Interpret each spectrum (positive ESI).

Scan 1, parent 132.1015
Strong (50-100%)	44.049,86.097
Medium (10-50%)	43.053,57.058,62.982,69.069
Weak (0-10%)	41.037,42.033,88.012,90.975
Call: Neutral losses: CH2O2 to 86.097. Assigned ions: 86.097 C5H12N+, 69.069 C5H9+, 44.049 C2H6N+, 43.053 C3H7+, 42.033 C2H4N+. Tentatively Leucine, CC(C)CC(N)C(=O)O or a related isomer (C6H13NO2, [M+H]+). Class: Carboxylic acids and derivatives. Confidence 0.54. Elutes at 3.0 min.
Structure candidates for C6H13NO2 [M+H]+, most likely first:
- Leucine, CC(C)CC(N)C(=O)O, p=54%
- Isoleucine, CCC(C)C(N)C(=O)O, p=10%
- other, p=36%

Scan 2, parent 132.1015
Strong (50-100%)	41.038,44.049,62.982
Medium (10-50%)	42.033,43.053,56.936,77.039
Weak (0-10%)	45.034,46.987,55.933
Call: Neutral losses: C3H9NO2 to 41.038. Tentatively Leucine, CC(C)CC(N)C(=O)O or a related isomer (C6H13NO2, [M+H]+). Class: Carboxylic acids and derivatives. This scan alone may not settle the call. Confidence 0.60. Elutes at 3.6 min.
Structure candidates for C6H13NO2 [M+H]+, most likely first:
- Leucine, CC(C)CC(N)C(=O)O, p=60%
- Isoleucine, CCC(C)C(N)C(=O)O, p=4%
- other, p=36%

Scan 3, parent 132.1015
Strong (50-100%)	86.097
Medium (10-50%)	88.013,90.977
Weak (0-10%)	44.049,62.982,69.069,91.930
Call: Neutral losses: CH2O2 to 86.097. Peaks explained: 86.097 C5H12N+, 69.069 C5H9+, 44.049 C2H6N+. Tentatively Leucine, CC(C)CC(N)C(=O)O or a related isomer (C6H13NO2, [M+H]+). Class: Carboxylic acids and derivatives. Confidence 0.67. Elutes at 3.7 min.
Structure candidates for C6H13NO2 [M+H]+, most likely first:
- Leucine, CC(C)CC(N)C(=O)O, p=67%
- Isoleucine, CCC(C)C(N)C(=O)O, p=4%
- other, p=29%

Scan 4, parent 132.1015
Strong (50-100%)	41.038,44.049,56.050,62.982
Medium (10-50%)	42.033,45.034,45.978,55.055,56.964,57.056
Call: Neutral losses: C3H9NO2 to 41.038. Tentatively Leucine, CC(C)CC(N)C(=O)O or a related isomer (C6H13NO2, [M+H]+). Class: Carboxylic acids and derivatives. Confidence 0.64. Elutes at 3.2 min.
Structure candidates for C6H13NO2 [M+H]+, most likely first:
- Leucine, CC(C)CC(N)C(=O)O, p=64%
- Isoleucine, CCC(C)C(N)C(=O)O, p=5%
- other, p=31%

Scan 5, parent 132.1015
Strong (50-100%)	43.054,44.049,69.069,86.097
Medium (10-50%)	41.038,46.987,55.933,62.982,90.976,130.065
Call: Neutral losses: CH2O2 to 86.097, C3H9NO2 to 41.038. Peaks explained: 86.097 C5H12N+, 44.049 C2H6N+, 43.054 C3H7+. Tentatively Leucine, CC(C)CC(N)C(=O)O or a related isomer (C6H13NO2, [M+H]+). Class: Carboxylic acids and derivatives. Confidence 0.54. Elutes at 3.1 min.
Structure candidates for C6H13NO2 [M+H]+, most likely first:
- Leucine, CC(C)CC(N)C(=O)O, p=54%
- Isoleucine, CCC(C)C(N)C(=O)O, p=10%
- other, p=36%

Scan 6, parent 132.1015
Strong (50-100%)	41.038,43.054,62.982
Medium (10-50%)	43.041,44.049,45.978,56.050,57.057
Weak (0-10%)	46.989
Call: Neutral losses: C3H9NO2 to 41.038. Main product ions: 43.054 C3H7+, 41.038 C3H5+. Tentatively Leucine, CC(C)CC(N)C(=O)O or a related isomer (C6H13NO2, [M+H]+). Class: Carboxylic acids and derivatives. Confidence 0.64. Elutes at 3.1 min.
Structure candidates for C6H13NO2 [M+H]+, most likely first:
- Leucine, CC(C)CC(N)C(=O)O, p=64%
- Isoleucine, CCC(C)C(N)C(=O)O, p=5%
- other, p=31%

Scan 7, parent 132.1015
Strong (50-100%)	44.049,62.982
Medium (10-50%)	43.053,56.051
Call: Tentatively Leucine, CC(C)CC(N)C(=O)O or a related isomer (C6H13NO2, [M+H]+). Elutes at 3.6 min.

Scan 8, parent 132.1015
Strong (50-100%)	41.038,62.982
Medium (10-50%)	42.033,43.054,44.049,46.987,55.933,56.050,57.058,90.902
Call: Neutral losses: C3H9NO2 to 41.038. Fragment formulas: 43.054 C3H7+, 41.038 C3H5+. Tentatively Leucine, CC(C)CC(N)C(=O)O or a related isomer (C6H13NO2, [M+H]+). Class: Carboxylic acids and derivatives. Confidence 0.63. Elutes at 3.1 min.
Structure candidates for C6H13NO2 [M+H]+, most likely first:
- Leucine, CC(C)CC(N)C(=O)O, p=63%
- Isoleucine, CCC(C)C(N)C(=O)O, p=5%
- other, p=32%

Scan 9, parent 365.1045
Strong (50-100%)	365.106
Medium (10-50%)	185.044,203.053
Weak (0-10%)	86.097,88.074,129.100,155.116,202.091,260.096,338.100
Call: Neutral losses: C6H10O5 to 203.053. Small ions: 86.097 C5H12N+. Elutes at 2.9 min.

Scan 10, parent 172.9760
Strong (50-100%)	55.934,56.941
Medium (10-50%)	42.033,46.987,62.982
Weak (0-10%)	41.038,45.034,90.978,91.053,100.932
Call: Reads as inorganic or metal-containing ion. Confidence 0.80. Elutes at 3.6 min.

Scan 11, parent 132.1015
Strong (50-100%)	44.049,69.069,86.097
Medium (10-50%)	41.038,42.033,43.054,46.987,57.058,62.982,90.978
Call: Neutral losses: CH2O2 to 86.097, C3H9NO2 to 41.038. Fragments: 86.097 C5H12N+, 69.069 C5H9+, 44.049 C2H6N+. Tentatively Leucine, CC(C)CC(N)C(=O)O or a related isomer (C6H13NO2, [M+H]+). Class: Carboxylic acids and derivatives. Confidence 0.54. Elutes at 3.2 min.
Structure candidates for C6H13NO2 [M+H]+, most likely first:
- Leucine, CC(C)CC(N)C(=O)O, p=54%
- Isoleucine, CCC(C)C(N)C(=O)O, p=10%
- other, p=36%

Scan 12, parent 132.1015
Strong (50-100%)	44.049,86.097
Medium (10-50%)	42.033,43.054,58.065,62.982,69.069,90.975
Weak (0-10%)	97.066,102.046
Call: Neutral losses: CH2O2 to 86.097. Fragment formulas: 86.097 C5H12N+, 69.069 C5H9+, 44.049 C2H6N+. Tentatively Leucine, CC(C)CC(N)C(=O)O or a related isomer (C6H13NO2, [M+H]+). Class: Carboxylic acids and derivatives. Confidence 0.54. Elutes at 3.0 min.
Structure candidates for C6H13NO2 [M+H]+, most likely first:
- Leucine, CC(C)CC(N)C(=O)O, p=54%
- Isoleucine, CCC(C)C(N)C(=O)O, p=10%
- other, p=36%

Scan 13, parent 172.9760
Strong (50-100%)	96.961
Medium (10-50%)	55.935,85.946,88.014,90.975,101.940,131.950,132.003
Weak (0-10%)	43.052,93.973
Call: Reads as inorganic or metal-containing ion. Confidence 0.80. Elutes at 3.6 min.

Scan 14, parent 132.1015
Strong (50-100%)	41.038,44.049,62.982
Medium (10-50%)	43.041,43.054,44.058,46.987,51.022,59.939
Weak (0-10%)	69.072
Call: Neutral losses: C3H9NO2 to 41.038. Fragments: 44.049 C2H6N+, 43.054 C3H7+, 41.038 C3H5+. Tentatively Leucine, CC(C)CC(N)C(=O)O or a related isomer (C6H13NO2, [M+H]+). Elutes at 3.2 min.

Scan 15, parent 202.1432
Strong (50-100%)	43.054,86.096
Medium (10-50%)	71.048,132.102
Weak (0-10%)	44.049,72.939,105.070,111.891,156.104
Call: Fragment formulas: 132.102 C6H14NO2+, 105.070 C8H9+, 86.096 C5H12N+, 71.048 C4H7O+, 44.049 C2H6N+, 43.054 C3H7+. Tentatively C4:0 N-Acyl Leucine, CCCC(=O)NC(CC(C)C)C(=O)O or a related isomer (C10H19NO3, [M+H]+). Class: Carboxylic acids and derivatives. Confidence 0.62. Elutes at 3.5 min.
Structure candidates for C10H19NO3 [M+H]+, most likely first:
- C4:0 N-Acyl Leucine, CCCC(=O)NC(CC(C)C)C(=O)O, p=40%
- 4-methyl-2-(2-methylpropanoylamino)pentanoic acid, CC(C)CC(NC(=O)C(C)C)C(=O)O (in silico), p=6%
- 2-(butanoylamino)hexanoic acid, CCCCC(NC(=O)CCC)C(=O)O, p=3%
- other, p=51%

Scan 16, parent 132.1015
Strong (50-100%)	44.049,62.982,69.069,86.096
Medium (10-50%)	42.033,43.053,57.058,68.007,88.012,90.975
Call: Neutral losses: CH2O2 to 86.096. The ion is C6H14NO2+. This scan alone may not settle the call. Elutes at 3.7 min.

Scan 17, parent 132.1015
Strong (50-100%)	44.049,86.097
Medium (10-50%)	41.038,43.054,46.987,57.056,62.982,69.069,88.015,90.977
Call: Neutral losses: CH2O2 to 86.097, C3H9NO2 to 41.038. Main product ions: 86.097 C5H12N+, 69.069 C5H9+, 44.049 C2H6N+, 41.038 C3H5+. Tentatively Leucine, CC(C)CC(N)C(=O)O or a related isomer (C6H13NO2, [M+H]+). Class: Carboxylic acids and derivatives. Confidence 0.54. Elutes at 3.4 min.
Structure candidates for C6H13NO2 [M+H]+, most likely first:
- Leucine, CC(C)CC(N)C(=O)O, p=54%
- Isoleucine, CCC(C)C(N)C(=O)O, p=10%
- other, p=36%

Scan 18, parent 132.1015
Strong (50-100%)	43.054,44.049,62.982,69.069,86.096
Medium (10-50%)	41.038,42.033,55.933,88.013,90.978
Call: Neutral losses: CH2O2 to 86.096, C3H9NO2 to 41.038. Fragments: 86.096 C5H12N+, 44.049 C2H6N+. Tentatively Leucine, CC(C)CC(N)C(=O)O or a related isomer (C6H13NO2, [M+H]+). Class: Carboxylic acids and derivatives. Confidence 0.54. Elutes at 3.3 min.
Structure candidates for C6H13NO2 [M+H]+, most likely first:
- Leucine, CC(C)CC(N)C(=O)O, p=54%
- Isoleucine, CCC(C)C(N)C(=O)O, p=10%
- other, p=36%

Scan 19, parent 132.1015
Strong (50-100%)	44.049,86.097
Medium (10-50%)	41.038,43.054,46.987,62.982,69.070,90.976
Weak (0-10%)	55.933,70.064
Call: Neutral losses: CH2O2 to 86.097, C3H9NO2 to 41.038. Fragment formulas: 86.097 C5H12N+, 69.070 C5H9+, 44.049 C2H6N+, 43.054 C3H7+, 41.038 C3H5+. Tentatively Leucine, CC(C)CC(N)C(=O)O or a related isomer (C6H13NO2, [M+H]+). Class: Carboxylic acids and derivatives. Confidence 0.54. Elutes at 2.9 min.
Structure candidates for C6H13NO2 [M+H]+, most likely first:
- Leucine, CC(C)CC(N)C(=O)O, p=54%
- Isoleucine, CCC(C)C(N)C(=O)O, p=10%
- other, p=36%

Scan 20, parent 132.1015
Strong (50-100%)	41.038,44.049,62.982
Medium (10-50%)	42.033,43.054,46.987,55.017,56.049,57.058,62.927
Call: Neutral losses: C3H9NO2 to 41.038. Tentatively Leucine, CC(C)CC(N)C(=O)O or a related isomer (C6H13NO2, [M+H]+). Class: Carboxylic acids and derivatives. Confidence 0.63. Elutes at 2.9 min.
Structure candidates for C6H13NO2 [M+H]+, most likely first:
- Leucine, CC(C)CC(N)C(=O)O, p=63%
- Isoleucine, CCC(C)C(N)C(=O)O, p=5%
- other, p=32%

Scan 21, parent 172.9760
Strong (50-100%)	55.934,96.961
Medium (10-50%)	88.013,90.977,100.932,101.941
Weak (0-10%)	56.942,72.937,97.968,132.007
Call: Reads as inorganic or metal-containing ion. Confidence 0.80. Elutes at 3.6 min.

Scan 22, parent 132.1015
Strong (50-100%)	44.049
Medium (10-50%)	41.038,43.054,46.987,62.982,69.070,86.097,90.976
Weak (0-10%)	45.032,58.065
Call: Neutral losses: CH2O2 to 86.097, C3H9NO2 to 41.038. Peaks explained: 86.097 C5H12N+, 69.070 C5H9+, 44.049 C2H6N+. Tentatively Leucine, CC(C)CC(N)C(=O)O or a related isomer (C6H13NO2, [M+H]+). Class: Carboxylic acids and derivatives. Confidence 0.54. Elutes at 3.6 min.
Structure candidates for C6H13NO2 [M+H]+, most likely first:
- Leucine, CC(C)CC(N)C(=O)O, p=54%
- Isoleucine, CCC(C)C(N)C(=O)O, p=10%
- other, p=36%

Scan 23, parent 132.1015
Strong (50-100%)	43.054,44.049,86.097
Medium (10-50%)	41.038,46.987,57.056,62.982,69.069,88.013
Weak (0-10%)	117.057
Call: Neutral losses: CH2O2 to 86.097, C3H9NO2 to 41.038. Assigned ions: 86.097 C5H12N+, 69.069 C5H9+, 44.049 C2H6N+, 43.054 C3H7+, 41.038 C3H5+. Tentatively Leucine, CC(C)CC(N)C(=O)O or a related isomer (C6H13NO2, [M+H]+). Class: Carboxylic acids and derivatives. Confidence 0.54. Elutes at 3.3 min.
Structure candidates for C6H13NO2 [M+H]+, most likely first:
- Leucine, CC(C)CC(N)C(=O)O, p=54%
- Isoleucine, CCC(C)C(N)C(=O)O, p=10%
- other, p=36%

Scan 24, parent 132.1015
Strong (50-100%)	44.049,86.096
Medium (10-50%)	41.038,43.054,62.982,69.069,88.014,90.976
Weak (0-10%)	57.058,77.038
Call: Neutral losses: CH2O2 to 86.096, C3H9NO2 to 41.038. Main product ions: 86.096 C5H12N+, 44.049 C2H6N+. Tentatively Leucine, CC(C)CC(N)C(=O)O or a related isomer (C6H13NO2, [M+H]+). Class: Carboxylic acids and derivatives. Confidence 0.54. Elutes at 3.3 min.
Structure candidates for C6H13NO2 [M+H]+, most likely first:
- Leucine, CC(C)CC(N)C(=O)O, p=54%
- Isoleucine, CCC(C)C(N)C(=O)O, p=10%
- other, p=36%

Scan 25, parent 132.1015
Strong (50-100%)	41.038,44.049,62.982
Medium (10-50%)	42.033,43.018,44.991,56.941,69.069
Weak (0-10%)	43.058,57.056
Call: Neutral losses: C3H9NO2 to 41.038. Tentatively Leucine, CC(C)CC(N)C(=O)O or a related isomer (C6H13NO2, [M+H]+). Class: Carboxylic acids and derivatives. This scan alone may not settle the call. Confidence 0.51. Elutes at 3.6 min.
Structure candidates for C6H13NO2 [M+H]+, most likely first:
- Leucine, CC(C)CC(N)C(=O)O, p=51%
- Isoleucine, CCC(C)C(N)C(=O)O, p=9%
- other, p=40%

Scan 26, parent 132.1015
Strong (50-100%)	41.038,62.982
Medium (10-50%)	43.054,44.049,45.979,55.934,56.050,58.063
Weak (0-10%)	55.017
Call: Neutral losses: C3H9NO2 to 41.038. Tentatively Leucine, CC(C)CC(N)C(=O)O or a related isomer (C6H13NO2, [M+H]+). Class: Carboxylic acids and derivatives. Confidence 0.63. Elutes at 3.4 min.
Structure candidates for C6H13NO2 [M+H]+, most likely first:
- Leucine, CC(C)CC(N)C(=O)O, p=63%
- Isoleucine, CCC(C)C(N)C(=O)O, p=5%
- other, p=32%

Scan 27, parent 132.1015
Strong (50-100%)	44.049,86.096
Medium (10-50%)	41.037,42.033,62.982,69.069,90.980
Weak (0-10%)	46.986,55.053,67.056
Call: Neutral losses: CH2O2 to 86.096. Tentatively Isoleucine, CCC(C)C(N)C(=O)O or a related isomer (C6H13NO2, [M+H]+). Class: Carboxylic acids and derivatives. This scan alone may not settle the call. Confidence 0.61. Elutes at 3.0 min.
Structure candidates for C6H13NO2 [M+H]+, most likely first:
- Isoleucine, CCC(C)C(N)C(=O)O, p=61%
- Leucine, CC(C)CC(N)C(=O)O, p=14%
- other, p=25%

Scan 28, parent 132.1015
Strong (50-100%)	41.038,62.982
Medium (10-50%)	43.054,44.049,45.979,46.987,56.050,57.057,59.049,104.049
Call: Neutral losses: C3H9NO2 to 41.038. Fragments: 43.054 C3H7+, 41.038 C3H5+. Tentatively Leucine, CC(C)CC(N)C(=O)O or a related isomer (C6H13NO2, [M+H]+). Class: Carboxylic acids and derivatives. Confidence 0.64. Elutes at 3.0 min.
Structure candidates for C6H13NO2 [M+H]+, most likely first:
- Leucine, CC(C)CC(N)C(=O)O, p=64%
- Isoleucine, CCC(C)C(N)C(=O)O, p=5%
- other, p=31%

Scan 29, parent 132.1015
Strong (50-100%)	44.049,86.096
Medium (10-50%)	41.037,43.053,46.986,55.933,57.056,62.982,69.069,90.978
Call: Neutral losses: CH2O2 to 86.096, C3H9NO2 to 41.037. Tentatively Leucine, CC(C)CC(N)C(=O)O or a related isomer (C6H13NO2, [M+H]+). Class: Carboxylic acids and derivatives. This scan alone may not settle the call. Confidence 0.63. Elutes at 3.7 min.
Structure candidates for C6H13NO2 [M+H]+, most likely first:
- Leucine, CC(C)CC(N)C(=O)O, p=63%
- Isoleucine, CCC(C)C(N)C(=O)O, p=3%
- other, p=34%

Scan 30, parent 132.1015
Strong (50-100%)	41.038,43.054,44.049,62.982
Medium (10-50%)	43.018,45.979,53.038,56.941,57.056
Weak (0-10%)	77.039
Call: Neutral losses: C3H9NO2 to 41.038. Fragments: 44.049 C2H6N+, 43.054 C3H7+, 41.038 C3H5+. Tentatively Leucine, CC(C)CC(N)C(=O)O or a related isomer (C6H13NO2, [M+H]+). Class: Carboxylic acids and derivatives. Confidence 0.63. Elutes at 3.2 min.
Structure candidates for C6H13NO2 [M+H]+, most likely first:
- Leucine, CC(C)CC(N)C(=O)O, p=63%
- Isoleucine, CCC(C)C(N)C(=O)O, p=5%
- other, p=32%

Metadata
Organism: Penicillium atrosanguineum
Mass spectrometer: 6545 Q-TOF LC/MS
Preparation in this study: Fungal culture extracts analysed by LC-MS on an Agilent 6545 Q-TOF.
Project: Phoenicin switch: Penicillium atrosanguineum on various growth media
Accession: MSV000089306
